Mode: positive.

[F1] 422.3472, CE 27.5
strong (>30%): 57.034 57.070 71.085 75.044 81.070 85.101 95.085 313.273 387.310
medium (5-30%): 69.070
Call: Mass differences fit H2O + NH3 to 387.310. Tentatively [3-(2,3-dihydroxypropoxy)-2-hydroxypropyl] hexadecanoate, CCCCCCCCCCCCCCCC(=O)OCC(O)COCC(O)CO or a related isomer (C22H44O6, [M+NH4]+). Likely class: Glycerolipids. Confidence 0.52.
Structure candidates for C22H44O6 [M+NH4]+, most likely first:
- [3-(2,3-dihydroxypropoxy)-2-hydroxypropyl] hexadecanoate, CCCCCCCCCCCCCCCC(=O)OCC(O)COCC(O)CO (0.42)
- CC(C)CCCCCCCCCCCCC(=O)OCC(O)COCC(O)CO (0.05)
- CCCCCCCCCCCCCCCC(=O)OC(CO)COCC(O)CO (in silico) (0.05)
- [2-(2,3-dihydroxypropoxy)-3-hydroxypropyl] hexadecanoate, CCCCCCCCCCCCCCCC(=O)OCC(CO)OCC(O)CO (0.04)
- other (0.44)

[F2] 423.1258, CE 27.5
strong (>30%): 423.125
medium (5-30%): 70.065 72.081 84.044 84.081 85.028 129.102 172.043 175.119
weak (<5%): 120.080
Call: Fragments with one fitting formula: 84.081 C5H10N+, 84.044 C4H6NO+, 70.065 C4H8N+. Tentative formulas, best first: C16H19N6O8+ (score 0.15, explains 84%).

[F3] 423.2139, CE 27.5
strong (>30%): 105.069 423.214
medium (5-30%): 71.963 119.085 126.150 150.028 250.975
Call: Fragments with one fitting formula: 119.085 C9H11+, 105.069 C8H9+.

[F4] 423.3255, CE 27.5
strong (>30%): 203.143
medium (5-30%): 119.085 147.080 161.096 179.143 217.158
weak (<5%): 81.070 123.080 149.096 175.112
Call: C29H43O2+; most likely C29H42O2 as [M+H]+. No structure assigned. Confidence 0.86.
Structure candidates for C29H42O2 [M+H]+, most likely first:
- CC1(C)CCC2=C(C1)C1=CCC3C4(C)CCC(=O)C(C)(C)C4CCC3(C)C1(C)CC2=O (in silico) (0.09)
- CC(C)=CCCC(C)=CC=CC(C)=CCCC1(C)CCc2c(C)c(O)c(C)c(C)c2O1 (0.03)
- other (0.88)

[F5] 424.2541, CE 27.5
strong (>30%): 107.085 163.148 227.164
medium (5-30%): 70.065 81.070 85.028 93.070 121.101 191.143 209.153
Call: C19H38NO9+; most likely C19H34O9 as [M+NH4]+. No structure assigned. Confidence 0.74.
Structure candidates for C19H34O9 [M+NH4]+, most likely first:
- CC(O)CCC1C(C(=O)OC2OC(CO)C(O)C(O)C2O)CC(O)CC1(C)C (0.14)
- CC1CC(OC2OC(CO)C(O)C(O)C2O)CC(C)(C)C1(O)C=CC(O)CO (0.09)
- other (0.77)

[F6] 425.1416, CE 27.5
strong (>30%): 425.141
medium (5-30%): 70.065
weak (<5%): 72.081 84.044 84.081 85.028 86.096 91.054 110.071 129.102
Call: Fragments with one fitting formula: 91.054 C7H7+, 84.081 C5H10N+, 70.065 C4H8N+. Tentative formulas, best first: C16H21N6O8+ (score 0.44, explains 100%).

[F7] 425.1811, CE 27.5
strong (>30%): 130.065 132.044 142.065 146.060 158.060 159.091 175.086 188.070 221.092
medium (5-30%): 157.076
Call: C22H25N4O5+; most likely C22H24N4O5 as [M+H]+. No structure assigned. Likely class: Carboxylic acids and derivatives. Confidence 0.83.
Structure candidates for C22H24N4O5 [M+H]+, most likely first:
- NC(Cc1c[nH]c2ccccc12)C(=O)NCC(=O)NC(Cc1ccc(O)cc1)C(=O)O (0.04)
- NCC(=O)N(NC(Cc1ccccc1)C(=O)O)C(Cc1c[nH]c2ccccc12)C(=O)O (0.03)
- NC(Cc1ccc(O)cc1)C(=O)NCC(=O)NC(Cc1c[nH]c2ccccc12)C(=O)O (0.03)
- other (0.90)

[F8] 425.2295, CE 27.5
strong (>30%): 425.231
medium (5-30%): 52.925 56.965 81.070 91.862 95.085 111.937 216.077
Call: Tentative composition C24H34NaO5+.

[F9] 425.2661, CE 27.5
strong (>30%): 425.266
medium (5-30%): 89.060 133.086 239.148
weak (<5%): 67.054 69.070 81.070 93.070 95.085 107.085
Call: Fragments with one fitting formula: 133.086 C6H13O3+, 89.060 C4H9O2+, 81.070 C6H9+. Tentative formulas, best first: C20H42O7P+ (score 0.33, explains 73%).

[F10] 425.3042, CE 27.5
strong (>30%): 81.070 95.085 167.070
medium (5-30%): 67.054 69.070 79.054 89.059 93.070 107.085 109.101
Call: C28H41O3+; most likely C28H40O3 as [M+H]+. No structure assigned. Likely class: Prenol lipids. Confidence 0.87.
Structure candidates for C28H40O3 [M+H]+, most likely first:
- COC1=CC(=O)C(C)=C(CC=C(C)CCC=C(C)CCC=C(C)CCC=C(C)C)C1=O (0.45)
- COC1=CC(=O)C(CC=C(C)CCC=C(C)CCC=C(C)CCC=C(C)C)=C(C)C1=O (in silico) (0.03)
- other (0.52)

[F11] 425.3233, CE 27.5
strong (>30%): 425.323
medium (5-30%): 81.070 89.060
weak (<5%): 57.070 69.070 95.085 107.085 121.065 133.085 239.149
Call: Fragments with one fitting formula: 133.085 C6H13O3+, 89.060 C4H9O2+, 81.070 C6H9+.

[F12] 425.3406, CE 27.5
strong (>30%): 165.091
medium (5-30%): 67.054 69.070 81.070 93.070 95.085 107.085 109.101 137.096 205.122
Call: Tentatively alpha-Tocotrienol, CC(C)=CCCC(C)=CCCC(C)=CCCC1(C)CCc2c(C)c(O)c(C)c(C)c2O1 (C29H44O2, [M+H]+). Likely class: Prenol lipids. Confidence 0.63.
Structure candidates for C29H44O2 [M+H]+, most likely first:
- alpha-Tocotrienol, CC(C)=CCCC(C)=CCCC(C)=CCCC1(C)CCc2c(C)c(O)c(C)c(C)c2O1 (0.63)
- C=CC(=C(C)CCC=C(C)CCCC(C)C)C1(C)CCc2c(C)c(O)c(C)c(C)c2O1 (0.03)
- other (0.34)

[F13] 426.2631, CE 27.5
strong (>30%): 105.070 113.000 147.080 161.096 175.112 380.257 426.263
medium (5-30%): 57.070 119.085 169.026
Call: Mass differences fit CH2O2 to 380.257. Tentative composition C26H36NO4+. Confidence 0.83.

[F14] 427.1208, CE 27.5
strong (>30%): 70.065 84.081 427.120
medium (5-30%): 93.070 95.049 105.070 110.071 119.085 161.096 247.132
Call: Fragments with one fitting formula: 93.070 C7H9+, 84.081 C5H10N+, 70.065 C4H8N+.

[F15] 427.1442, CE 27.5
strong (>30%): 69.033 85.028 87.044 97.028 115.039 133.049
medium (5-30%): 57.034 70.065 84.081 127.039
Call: Fragments with one fitting formula: 97.028 C5H5O2+, 85.028 C4H5O2+, 69.033 C4H5O+.

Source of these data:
Organism listed for the study: Manihot esculenta
Acquired on: Q Exactive
Dataset: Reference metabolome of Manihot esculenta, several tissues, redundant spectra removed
